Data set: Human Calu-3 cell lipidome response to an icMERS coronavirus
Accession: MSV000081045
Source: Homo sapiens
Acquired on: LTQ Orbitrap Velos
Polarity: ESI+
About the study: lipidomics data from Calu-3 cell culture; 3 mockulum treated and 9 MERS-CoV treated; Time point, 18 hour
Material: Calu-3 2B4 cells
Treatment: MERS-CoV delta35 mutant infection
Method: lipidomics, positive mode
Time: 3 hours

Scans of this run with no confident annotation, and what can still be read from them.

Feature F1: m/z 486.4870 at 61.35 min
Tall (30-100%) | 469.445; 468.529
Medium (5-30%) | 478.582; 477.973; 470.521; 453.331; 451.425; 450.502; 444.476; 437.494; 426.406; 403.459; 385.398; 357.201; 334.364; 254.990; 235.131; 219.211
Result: Precursor loses C2H2O to 444.476. Best ion formula, uncertain: C30H64NO3+. This scan alone may not settle the call.

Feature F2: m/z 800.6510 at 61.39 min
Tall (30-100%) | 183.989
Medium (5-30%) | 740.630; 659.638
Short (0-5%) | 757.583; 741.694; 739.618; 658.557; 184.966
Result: Precursor loses C2H4O2 to 740.630. Best ion formula, uncertain: C46H91NO7P+. This scan alone may not settle the call.

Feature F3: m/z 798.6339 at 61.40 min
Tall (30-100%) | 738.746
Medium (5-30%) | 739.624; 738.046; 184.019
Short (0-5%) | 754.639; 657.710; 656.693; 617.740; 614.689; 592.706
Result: Best ion formula, uncertain: C46H89NO7P+. This scan alone may not settle the call. Much of the strong signal is not assigned to this ion.

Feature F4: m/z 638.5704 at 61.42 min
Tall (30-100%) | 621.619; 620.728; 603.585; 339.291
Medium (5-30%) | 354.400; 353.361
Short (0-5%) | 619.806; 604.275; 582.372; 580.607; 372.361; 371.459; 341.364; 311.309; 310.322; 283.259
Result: Best ion formula, uncertain: C39H76NO5+. This scan alone may not settle the call. Much of the strong signal is not assigned to this ion.

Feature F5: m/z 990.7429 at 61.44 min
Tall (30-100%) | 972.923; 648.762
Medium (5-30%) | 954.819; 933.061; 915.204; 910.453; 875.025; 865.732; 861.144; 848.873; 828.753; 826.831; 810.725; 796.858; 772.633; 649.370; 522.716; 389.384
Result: Best ion formula, uncertain: C54H104NO14+. Another ion of the same compound would help confirm this.

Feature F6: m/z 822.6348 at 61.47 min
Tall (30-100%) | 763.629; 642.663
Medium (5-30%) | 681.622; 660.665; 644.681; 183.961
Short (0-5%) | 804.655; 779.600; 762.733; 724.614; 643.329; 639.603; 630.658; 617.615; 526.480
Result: Best ion formula, uncertain: C46H90NNaO7P+. Another ion of the same compound would help confirm this.

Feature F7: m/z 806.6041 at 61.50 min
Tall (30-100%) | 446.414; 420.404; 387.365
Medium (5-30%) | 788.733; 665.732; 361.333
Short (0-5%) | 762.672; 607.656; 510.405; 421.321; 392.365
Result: The ion is C47H85NO7P+. This scan alone may not settle the call. Much of the strong signal is not assigned to this ion.

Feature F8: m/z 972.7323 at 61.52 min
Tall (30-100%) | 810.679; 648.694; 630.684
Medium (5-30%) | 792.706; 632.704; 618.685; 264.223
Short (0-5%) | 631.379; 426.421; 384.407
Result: Precursor loses C6H10O5 to 810.679. The ion is C54H102NO13+. This scan alone may not settle the call.

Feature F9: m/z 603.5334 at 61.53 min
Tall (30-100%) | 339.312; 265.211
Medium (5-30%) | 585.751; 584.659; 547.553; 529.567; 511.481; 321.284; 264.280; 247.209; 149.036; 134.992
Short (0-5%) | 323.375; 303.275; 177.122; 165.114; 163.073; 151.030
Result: Best ion formula, uncertain: C39H71O4+. Much of the strong signal is not assigned to this ion.

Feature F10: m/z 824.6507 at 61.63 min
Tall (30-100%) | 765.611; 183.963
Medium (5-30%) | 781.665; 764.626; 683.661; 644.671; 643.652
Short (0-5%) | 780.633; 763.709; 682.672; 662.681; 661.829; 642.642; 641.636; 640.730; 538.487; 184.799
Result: Best ion formula, uncertain: C48H91NO7P+. This scan alone may not settle the call. Estimated probability 0.70.

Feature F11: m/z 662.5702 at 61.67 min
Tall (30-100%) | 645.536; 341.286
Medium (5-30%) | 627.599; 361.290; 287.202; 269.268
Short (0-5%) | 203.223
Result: Best ion formula, uncertain: C41H76NO5+.

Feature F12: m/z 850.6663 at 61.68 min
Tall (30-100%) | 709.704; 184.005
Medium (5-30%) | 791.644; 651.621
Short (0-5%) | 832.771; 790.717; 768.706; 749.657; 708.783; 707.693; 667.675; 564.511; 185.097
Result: Best ion formula, uncertain: C50H93NO7P+. This scan alone may not settle the call.

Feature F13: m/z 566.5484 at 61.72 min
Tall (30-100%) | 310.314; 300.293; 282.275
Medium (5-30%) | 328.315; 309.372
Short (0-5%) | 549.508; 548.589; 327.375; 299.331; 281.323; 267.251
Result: Best ion formula, uncertain: C36H72NO3+. This scan alone may not settle the call. Much of the strong signal is not assigned to this ion.

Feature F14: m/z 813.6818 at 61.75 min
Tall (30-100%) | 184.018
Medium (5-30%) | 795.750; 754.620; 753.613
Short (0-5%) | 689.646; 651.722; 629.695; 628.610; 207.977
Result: Best ion formula, uncertain: C47H94N2O6P+. This scan alone may not settle the call.

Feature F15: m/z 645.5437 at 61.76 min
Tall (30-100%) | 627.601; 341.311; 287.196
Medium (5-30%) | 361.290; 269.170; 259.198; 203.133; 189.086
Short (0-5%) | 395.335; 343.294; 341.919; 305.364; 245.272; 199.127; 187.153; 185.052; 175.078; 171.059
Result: Best ion formula, uncertain: C41H73O5+. This scan alone may not settle the call. Much of the strong signal is not assigned to this ion.

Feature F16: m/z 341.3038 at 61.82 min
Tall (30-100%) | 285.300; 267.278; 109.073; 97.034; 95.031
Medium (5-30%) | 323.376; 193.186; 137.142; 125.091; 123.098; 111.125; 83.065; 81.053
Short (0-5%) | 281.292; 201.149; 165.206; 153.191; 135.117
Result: The ion is C21H41O3+. This scan alone may not settle the call. Much of the strong signal is not assigned to this ion.

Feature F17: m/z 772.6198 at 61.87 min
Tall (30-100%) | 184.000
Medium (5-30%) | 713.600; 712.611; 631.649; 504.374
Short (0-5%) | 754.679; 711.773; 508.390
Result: Best ion formula, uncertain: C44H87NO7P+. Estimated probability 0.61.

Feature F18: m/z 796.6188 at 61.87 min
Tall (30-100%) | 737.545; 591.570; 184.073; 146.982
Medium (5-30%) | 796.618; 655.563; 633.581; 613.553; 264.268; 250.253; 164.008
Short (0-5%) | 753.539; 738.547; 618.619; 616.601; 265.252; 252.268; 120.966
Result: Precursor loses C3H9N to 737.545. Peaks explained: 737.545 C41H79NaO7P+, 146.982 C2H5NaO4P+. Best ion formula, uncertain: C44H88NNaO7P+. Estimated probability 0.80.

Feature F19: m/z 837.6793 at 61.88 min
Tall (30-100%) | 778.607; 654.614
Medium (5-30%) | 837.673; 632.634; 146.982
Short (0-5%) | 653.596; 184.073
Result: Precursor loses C3H9N to 778.607. Probably SM 42:1;O2, C47H95N2O6P, as [M+Na]+. Estimated probability 0.83.

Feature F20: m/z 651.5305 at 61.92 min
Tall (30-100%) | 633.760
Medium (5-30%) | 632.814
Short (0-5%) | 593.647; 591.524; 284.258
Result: Likely inorganic or metal-containing ion. Estimated probability 0.65.

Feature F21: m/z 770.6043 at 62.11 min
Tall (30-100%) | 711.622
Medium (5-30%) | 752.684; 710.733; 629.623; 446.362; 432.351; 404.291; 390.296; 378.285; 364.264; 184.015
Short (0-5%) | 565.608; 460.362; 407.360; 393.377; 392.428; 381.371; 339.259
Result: Best ion formula, uncertain: C44H85NO7P+. Much of the strong signal is not assigned to this ion.

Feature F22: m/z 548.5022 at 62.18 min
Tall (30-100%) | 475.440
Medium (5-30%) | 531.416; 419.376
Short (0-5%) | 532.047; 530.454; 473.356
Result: The ion is C35H66NO3+. Class: Fatty Acyls. This scan alone may not settle the call. Estimated probability 0.97.

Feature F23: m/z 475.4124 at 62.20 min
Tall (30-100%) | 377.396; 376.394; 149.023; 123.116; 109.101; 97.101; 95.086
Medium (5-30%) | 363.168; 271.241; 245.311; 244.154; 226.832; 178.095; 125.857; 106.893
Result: Best ion formula, uncertain: C31H55O3+. This scan alone may not settle the call.

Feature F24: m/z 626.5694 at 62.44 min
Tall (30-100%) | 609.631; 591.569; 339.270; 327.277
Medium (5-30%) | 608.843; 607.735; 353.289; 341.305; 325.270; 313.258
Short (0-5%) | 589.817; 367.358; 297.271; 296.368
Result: Best ion formula, uncertain: C38H76NO5+.

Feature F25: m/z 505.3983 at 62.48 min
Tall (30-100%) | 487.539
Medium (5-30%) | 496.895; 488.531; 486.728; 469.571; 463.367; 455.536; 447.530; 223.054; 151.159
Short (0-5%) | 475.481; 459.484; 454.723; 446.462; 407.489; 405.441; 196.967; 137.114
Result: Best ion formula, uncertain: C30H53N2O4+. This scan alone may not settle the call. Much of the strong signal is not assigned to this ion.
